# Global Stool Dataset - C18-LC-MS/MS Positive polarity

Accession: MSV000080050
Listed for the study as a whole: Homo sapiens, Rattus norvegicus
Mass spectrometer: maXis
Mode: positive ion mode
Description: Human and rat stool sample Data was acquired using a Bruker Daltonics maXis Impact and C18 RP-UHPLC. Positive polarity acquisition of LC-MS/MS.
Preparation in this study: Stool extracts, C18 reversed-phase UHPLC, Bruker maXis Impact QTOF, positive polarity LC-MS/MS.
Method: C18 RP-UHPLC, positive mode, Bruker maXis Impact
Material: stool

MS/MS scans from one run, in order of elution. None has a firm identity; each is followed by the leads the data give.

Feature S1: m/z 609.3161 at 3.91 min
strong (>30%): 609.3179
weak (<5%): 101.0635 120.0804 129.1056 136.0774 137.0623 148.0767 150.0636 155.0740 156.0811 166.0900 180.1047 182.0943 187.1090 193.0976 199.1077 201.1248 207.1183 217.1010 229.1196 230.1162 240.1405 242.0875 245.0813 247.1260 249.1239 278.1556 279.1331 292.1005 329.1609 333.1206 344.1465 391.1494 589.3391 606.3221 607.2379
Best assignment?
Fragments with one fitting formula: 156.0811 C11H10N+, 120.0804 C8H10N+.

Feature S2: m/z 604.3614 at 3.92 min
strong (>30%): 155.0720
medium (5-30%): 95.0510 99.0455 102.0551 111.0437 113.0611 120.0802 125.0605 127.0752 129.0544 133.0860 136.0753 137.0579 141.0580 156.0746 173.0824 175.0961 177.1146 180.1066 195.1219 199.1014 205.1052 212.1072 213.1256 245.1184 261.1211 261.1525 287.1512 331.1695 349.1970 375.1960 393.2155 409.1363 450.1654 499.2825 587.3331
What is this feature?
Losses from the precursor: NH3 to 587.3331. Fragments with one fitting formula: 125.0605 C7H9O2+, 120.0802 C8H10N+, 102.0551 C4H8NO2+.

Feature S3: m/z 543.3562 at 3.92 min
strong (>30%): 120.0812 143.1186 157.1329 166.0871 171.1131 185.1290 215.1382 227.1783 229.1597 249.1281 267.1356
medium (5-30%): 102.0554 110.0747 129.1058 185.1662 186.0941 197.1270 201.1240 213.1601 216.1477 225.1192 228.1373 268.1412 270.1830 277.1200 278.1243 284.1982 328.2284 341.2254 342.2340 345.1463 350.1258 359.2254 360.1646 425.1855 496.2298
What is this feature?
Fragments with one fitting formula: 143.1186 C7H15N2O+, 120.0812 C8H10N+, 102.0554 C4H8NO2+.

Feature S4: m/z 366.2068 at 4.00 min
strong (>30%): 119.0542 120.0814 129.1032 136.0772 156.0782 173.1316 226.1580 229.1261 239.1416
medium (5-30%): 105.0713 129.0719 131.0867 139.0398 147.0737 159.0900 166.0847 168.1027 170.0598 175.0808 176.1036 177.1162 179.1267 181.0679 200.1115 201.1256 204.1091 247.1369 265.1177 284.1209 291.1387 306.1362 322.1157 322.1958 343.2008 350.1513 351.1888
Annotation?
Fragments with one fitting formula: 129.1032 C6H13N2O+, 120.0814 C8H10N+.

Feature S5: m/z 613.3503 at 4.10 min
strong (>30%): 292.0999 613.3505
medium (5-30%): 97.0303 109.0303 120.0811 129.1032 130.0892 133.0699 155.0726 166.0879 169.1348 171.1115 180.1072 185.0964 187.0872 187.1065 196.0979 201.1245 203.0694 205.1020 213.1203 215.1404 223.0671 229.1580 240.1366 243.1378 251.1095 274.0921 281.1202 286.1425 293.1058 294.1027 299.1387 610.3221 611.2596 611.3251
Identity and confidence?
Fragments with one fitting formula: 129.1032 C6H13N2O+, 120.0811 C8H10N+.

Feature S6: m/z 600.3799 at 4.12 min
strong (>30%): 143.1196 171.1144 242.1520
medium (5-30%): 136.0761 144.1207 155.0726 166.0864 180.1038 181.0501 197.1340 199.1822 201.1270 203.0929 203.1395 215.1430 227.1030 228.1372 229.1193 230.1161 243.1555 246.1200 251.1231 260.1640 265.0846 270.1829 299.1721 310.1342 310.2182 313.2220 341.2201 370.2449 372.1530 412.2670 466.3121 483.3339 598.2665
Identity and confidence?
Fragments with one fitting formula: 136.0761 C8H10NO+.

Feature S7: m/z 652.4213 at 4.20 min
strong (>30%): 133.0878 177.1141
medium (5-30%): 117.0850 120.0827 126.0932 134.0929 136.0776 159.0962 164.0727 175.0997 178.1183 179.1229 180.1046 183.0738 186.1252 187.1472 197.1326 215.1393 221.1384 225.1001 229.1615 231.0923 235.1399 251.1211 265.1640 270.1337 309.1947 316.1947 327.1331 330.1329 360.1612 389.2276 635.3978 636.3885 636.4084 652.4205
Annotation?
Losses from the precursor: NH3 to 635.3978. Formula candidates: C34H63NNaO7S+ 0.09.

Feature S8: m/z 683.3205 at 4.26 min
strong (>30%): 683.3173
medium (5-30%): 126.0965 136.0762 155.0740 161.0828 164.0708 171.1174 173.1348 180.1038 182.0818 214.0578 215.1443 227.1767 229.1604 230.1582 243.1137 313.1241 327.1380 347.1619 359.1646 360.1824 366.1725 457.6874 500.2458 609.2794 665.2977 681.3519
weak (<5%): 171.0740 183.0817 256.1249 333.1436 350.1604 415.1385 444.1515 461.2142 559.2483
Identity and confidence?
Fragments with one fitting formula: 171.1174 C13H15+, 136.0762 C8H10NO+.
